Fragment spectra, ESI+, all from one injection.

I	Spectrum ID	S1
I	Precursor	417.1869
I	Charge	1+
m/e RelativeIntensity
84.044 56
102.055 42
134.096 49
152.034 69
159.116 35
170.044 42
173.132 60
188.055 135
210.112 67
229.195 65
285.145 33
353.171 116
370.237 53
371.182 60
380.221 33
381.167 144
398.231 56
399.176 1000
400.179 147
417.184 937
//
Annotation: Losses from the precursor: H2O to 399.176, 2 H2O to 381.167, CH2O2 + H2O to 353.171. By mass alone: 173.132 C13H17+, 84.044 C4H6NO+. Ranked ion formulas (unconfirmed): C19H33N2O4S2+, score 0.21. tR 5.0 min.

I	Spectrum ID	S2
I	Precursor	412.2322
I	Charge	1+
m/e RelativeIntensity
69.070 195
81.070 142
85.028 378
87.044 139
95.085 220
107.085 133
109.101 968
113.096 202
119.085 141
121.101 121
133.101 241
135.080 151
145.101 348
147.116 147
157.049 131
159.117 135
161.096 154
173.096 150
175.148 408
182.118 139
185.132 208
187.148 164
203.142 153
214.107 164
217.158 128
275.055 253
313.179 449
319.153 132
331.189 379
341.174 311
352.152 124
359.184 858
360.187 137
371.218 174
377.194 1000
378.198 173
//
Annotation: C21H34NO7+; most likely C21H30O7 as [M+NH4]+. No structure assigned. tR 5.0 min.
Peaks:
377.194 C21H29O6+ loss of H2O + NH3
359.184 C21H27O5+ loss of 2 H2O + NH3
352.152 C18H24O7+•
341.174 C21H25O4+ loss of H9NO3
331.189 C20H27O4+ loss of CH7NO3
319.153 C18H23O5+ loss of C3H11NO2
313.179 C20H25O3+ loss of CH9NO4
217.158 C15H21O+
214.107 C10H16NO4+
203.142 C14H19O+
187.148 C14H19+
185.132 C14H17+
182.118 C10H16NO2+
175.148 C13H19+
173.096 C12H13O+
161.096 C11H13O+
159.117 C12H15+
157.049 C7H9O4+
147.116 C11H15+
145.101 C11H13+
135.080 C9H11O+
133.101 C10H13+
121.101 C9H13+
119.085 C9H11+
113.096 C7H13O+
109.101 C8H13+
107.085 C8H11+
95.085 C7H11+
87.044 C4H7O2+
85.028 C4H5O2+
81.070 C6H9+
69.070 C5H9+

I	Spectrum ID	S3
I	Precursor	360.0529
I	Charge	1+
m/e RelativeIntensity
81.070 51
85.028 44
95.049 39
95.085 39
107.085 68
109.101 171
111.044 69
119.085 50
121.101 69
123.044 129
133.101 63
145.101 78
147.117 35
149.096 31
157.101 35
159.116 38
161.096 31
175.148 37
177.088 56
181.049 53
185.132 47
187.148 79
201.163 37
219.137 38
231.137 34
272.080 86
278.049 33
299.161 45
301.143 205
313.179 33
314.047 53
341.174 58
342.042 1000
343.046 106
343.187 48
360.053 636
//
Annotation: Ion formula probably C17H14NO6S+. tR 5.0 min.
Peaks:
360.053 C17H14NO6S+ (precursor)
342.042 C17H12NO5S+ loss of H2O
314.047 C16H12NO4S+ loss of CH2O2
181.049 C9H9O4+
123.044 C7H7O2+
111.044 C6H7O2+
85.028 C4H5O2+

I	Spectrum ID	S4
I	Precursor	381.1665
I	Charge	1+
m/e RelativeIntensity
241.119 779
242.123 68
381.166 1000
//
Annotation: C21H26NaO5+; most likely C21H26O5 as [M+Na]+. No structure assigned. tR 5.0 min.
Peaks:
381.166 C21H26NaO5+ (precursor)
241.119 C14H18NaO2+

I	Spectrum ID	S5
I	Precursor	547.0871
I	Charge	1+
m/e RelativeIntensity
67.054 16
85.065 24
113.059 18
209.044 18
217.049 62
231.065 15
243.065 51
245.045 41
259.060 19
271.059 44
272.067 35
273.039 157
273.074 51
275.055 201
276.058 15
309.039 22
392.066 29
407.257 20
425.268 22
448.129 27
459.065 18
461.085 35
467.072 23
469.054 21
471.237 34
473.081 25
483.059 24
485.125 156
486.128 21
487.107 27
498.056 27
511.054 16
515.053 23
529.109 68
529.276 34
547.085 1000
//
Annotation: C28H19O12+; most likely C28H18O12 as [M+H]+. No structure assigned. tR 5.0 min.
Ranked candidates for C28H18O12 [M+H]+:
Verrulactone B, COc1cc(O)c2c(=O)oc3c(-c4c(O)c(O)cc5oc(=O)c6c(O)cc(OC)cc6c45)c(O)c(O)cc3c2c1 0.14
Ustilaginoidin C, O=c1cc(CO)oc2cc3c(-c4c(O)cc(O)c5c(O)c6c(=O)cc(CO)oc6cc45)c(O)cc(O)c3c(O)c12 0.05
not listed 0.81
Peaks:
547.085 C28H19O12+ (precursor)
498.056 C27H14O10+•
461.085 C25H17O9+ loss of C3H2O3
309.039 C17H9O6+
275.055 C14H11O6+
273.039 C14H9O6+
272.067 C15H12O5+•
271.059 C15H11O5+
259.060 C14H11O5+
245.045 C13H9O5+
243.065 C14H11O4+
231.065 C13H11O4+
217.049 C12H9O4+
209.044 C10H9O5+
67.054 C5H7+

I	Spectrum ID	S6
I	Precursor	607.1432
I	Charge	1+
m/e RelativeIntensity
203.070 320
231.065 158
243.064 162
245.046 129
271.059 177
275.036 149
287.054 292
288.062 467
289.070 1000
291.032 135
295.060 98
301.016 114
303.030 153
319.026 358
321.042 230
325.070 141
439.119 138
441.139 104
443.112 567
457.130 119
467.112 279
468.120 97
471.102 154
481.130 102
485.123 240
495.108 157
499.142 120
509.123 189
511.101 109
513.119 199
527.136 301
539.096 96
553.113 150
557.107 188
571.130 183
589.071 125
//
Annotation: Ion formula probably C31H27O13+. A better scan would help confirm this. tR 5.0 min.
Peaks:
557.107 C30H21O11+ loss of CH6O2
553.113 C31H21O10+ loss of 3 H2O
539.096 C30H19O10+ loss of CH8O3
513.119 C29H21O9+ loss of C2H6O4
511.101 C29H19O9+ loss of C2H8O4
509.123 C30H21O8+ loss of CH6O5
495.108 C29H19O8+
485.123 C28H21O8+
467.112 C28H19O7+
443.112 C26H19O7+
325.070 C18H13O6+
295.060 C17H11O5+
289.070 C15H13O6+
288.062 C15H12O6+•
287.054 C15H11O6+
271.059 C15H11O5+
243.064 C14H11O4+
231.065 C13H11O4+
203.070 C12H11O3+

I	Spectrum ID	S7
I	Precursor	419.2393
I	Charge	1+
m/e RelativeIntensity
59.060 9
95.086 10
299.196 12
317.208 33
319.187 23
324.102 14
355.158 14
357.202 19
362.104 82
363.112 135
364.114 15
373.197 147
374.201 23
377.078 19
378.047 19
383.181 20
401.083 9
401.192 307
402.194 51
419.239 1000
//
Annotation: C22H36NaO6+; most likely C22H36O6 as [M+Na]+. No structure assigned. tR 5.0 min.

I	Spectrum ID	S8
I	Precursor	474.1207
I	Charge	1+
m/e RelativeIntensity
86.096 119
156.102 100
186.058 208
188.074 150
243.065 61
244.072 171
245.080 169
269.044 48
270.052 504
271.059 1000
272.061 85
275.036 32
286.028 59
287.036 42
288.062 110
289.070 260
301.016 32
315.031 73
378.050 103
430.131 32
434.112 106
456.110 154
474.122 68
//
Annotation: Losses from the precursor: H2O to 456.110. Ranked ion formulas (unconfirmed): C23H24NO8S+, score 0.54. Under C23H24NO8S+: fragment formulas: 456.110 C23H22NO7S+, 315.031 C16H11O5S+, 289.070 C15H13O6+, 287.036 C15H11O4S+, 271.059 C15H11O5+, 269.044 C15H9O5+, 245.080 C14H13O4+, 243.065 C14H11O4+, 188.074 C8H14NO2S+, 186.058 C8H12NO2S+, 156.102 C8H14NO2+, 86.096 C5H12N+. tR 5.0 min.

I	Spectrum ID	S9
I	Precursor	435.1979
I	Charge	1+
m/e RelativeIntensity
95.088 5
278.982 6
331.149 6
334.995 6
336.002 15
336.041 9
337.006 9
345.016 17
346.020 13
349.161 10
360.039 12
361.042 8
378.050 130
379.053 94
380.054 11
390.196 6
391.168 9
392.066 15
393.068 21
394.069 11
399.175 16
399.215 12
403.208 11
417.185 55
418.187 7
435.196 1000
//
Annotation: Ion formula C21H32NaO8+; adduct and structure open. A better scan would help confirm this. tR 5.0 min.

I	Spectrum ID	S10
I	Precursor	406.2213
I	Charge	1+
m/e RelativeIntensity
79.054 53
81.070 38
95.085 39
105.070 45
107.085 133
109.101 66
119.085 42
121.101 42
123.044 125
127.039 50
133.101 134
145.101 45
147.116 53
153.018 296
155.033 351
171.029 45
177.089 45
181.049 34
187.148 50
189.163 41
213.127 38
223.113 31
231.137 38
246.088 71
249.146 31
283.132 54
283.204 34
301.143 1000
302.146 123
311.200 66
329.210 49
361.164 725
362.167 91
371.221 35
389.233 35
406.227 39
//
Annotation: Ion formula probably C22H32NO6+. A better scan would help confirm this. tR 5.0 min.
Peaks:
361.164 C20H25O6+ loss of C2H7N
329.210 C21H29O3+ loss of CH3NO3
311.200 C21H27O2+ loss of CH5NO4
301.143 C18H21O4+
189.163 C14H21+
187.148 C14H19+
171.029 C7H7O5+
155.033 C7H7O4+
153.018 C7H5O4+
147.116 C11H15+
145.101 C11H13+
133.101 C10H13+
127.039 C6H7O3+
123.044 C7H7O2+
121.101 C9H13+
119.085 C9H11+
109.101 C8H13+
107.085 C8H11+
105.070 C8H9+
79.054 C6H7+

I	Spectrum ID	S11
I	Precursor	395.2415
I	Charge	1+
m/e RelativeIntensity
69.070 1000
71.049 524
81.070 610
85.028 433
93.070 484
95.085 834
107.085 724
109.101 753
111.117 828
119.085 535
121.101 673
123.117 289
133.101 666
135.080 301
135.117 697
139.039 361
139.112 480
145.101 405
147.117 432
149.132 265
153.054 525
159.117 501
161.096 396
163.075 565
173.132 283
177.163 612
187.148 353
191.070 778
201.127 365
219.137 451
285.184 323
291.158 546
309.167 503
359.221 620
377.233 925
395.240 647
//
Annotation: Ion formula probably C22H35O6+. tR 5.0 min.
Peaks:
395.240 C22H35O6+ (precursor)
359.221 C22H31O4+ loss of 2 H2O
291.158 C17H23O4+
285.184 C19H25O2+
219.137 C14H19O2+
201.127 C14H17O+
191.070 C11H11O3+
187.148 C14H19+
177.163 C13H21+
173.132 C13H17+
163.075 C10H11O2+
161.096 C11H13O+
159.117 C12H15+
153.054 C8H9O3+
149.132 C11H17+
147.117 C11H15+
145.101 C11H13+
139.112 C9H15O+
139.039 C7H7O3+
135.117 C10H15+
135.080 C9H11O+
133.101 C10H13+
123.117 C9H15+
121.101 C9H13+
119.085 C9H11+
111.117 C8H15+
109.101 C8H13+
107.085 C8H11+
95.085 C7H11+
93.070 C7H9+
85.028 C4H5O2+
81.070 C6H9+
71.049 C4H7O+
69.070 C5H9+

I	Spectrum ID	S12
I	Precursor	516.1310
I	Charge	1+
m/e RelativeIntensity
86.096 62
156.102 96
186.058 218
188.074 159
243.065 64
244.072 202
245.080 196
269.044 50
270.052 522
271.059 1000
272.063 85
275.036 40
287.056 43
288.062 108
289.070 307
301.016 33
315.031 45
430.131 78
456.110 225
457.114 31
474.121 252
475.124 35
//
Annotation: Losses from the precursor: C2H2O to 474.121, C2H4O2 to 456.110. Ranked ion formulas (unconfirmed): C25H26NO9S+, score 0.52. Under C25H26NO9S+: assigned ions: 474.121 C23H24NO8S+, 456.110 C23H22NO7S+, 430.131 C22H24NO6S+, 315.031 C16H11O5S+, 289.070 C15H13O6+, 271.059 C15H11O5+, 269.044 C15H9O5+, 245.080 C14H13O4+, 243.065 C14H11O4+, 188.074 C8H14NO2S+, 186.058 C8H12NO2S+, 156.102 C8H14NO2+, 86.096 C5H12N+. tR 5.0 min.

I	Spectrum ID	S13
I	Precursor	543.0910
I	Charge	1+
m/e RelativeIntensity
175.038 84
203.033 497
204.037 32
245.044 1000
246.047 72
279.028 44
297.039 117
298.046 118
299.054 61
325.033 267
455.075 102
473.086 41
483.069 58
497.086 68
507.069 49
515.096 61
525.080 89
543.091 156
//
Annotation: C29H19O11+; most likely C29H18O11 as [M+H]+. No structure assigned. tR 5.1 min.
Peaks:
543.091 C29H19O11+ (precursor)
525.080 C29H17O10+ loss of H2O
515.096 C28H19O10+ loss of CO
507.069 C29H15O9+ loss of 2 H2O
497.086 C28H17O9+ loss of CH2O2
483.069 C27H15O9+ loss of C2H4O2
473.086 C26H17O9+ loss of C3H2O2
455.075 C26H15O8+ loss of C3H4O3
325.033 C17H9O7+
299.054 C16H11O6+
298.046 C16H10O6+•
297.039 C16H9O6+
245.044 C13H9O5+
203.033 C11H7O4+
175.038 C10H7O3+

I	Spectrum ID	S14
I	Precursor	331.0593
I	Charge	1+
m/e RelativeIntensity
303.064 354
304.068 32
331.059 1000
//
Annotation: Ion formula probably C20H11O5+. tR 5.1 min.
Ranked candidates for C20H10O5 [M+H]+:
O=C1C(O)=c2c(c3ccc(=O)c4c(O)ccc2c4-3)-c2cccc(O)c21 0.25
not listed 0.75
Peaks:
331.059 C20H11O5+ (precursor)
303.064 C19H11O4+ loss of CO

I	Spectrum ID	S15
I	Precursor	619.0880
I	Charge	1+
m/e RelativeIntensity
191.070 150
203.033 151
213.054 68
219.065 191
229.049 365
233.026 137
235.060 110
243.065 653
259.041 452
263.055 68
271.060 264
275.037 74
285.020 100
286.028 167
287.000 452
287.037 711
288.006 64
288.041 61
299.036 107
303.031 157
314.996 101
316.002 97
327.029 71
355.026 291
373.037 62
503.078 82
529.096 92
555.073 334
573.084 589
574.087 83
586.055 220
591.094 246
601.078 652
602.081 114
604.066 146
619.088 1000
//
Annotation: Losses from the precursor: H2O to 601.078, CO to 591.094, CH2O2 to 573.084, CH2O2 + H2O to 555.073. Ranked ion formulas (unconfirmed): C25H24NaO17+, score 0.36. tR 5.1 min.

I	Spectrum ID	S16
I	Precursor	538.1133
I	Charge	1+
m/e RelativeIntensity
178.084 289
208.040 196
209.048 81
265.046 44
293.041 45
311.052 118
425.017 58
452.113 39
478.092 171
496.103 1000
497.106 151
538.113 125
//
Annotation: Losses from the precursor: C2H2O to 496.103, C2H4O2 to 478.092. tR 5.1 min.

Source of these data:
Sample origin: Alternaria
Instrument: Q Exactive
Preparation in this study: 3 weeks solid Cheerios culture, ethyl acetate extraction, resuspended in 9:1 methanol-water with sulfadimethoxine; Vanquish C18 (Kinetex) reverse phase, Q Exactive Plus, positive ESI.
Run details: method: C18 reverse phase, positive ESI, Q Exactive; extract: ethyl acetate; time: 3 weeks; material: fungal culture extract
Dataset: Chemical and Genetic Fungal Diversity
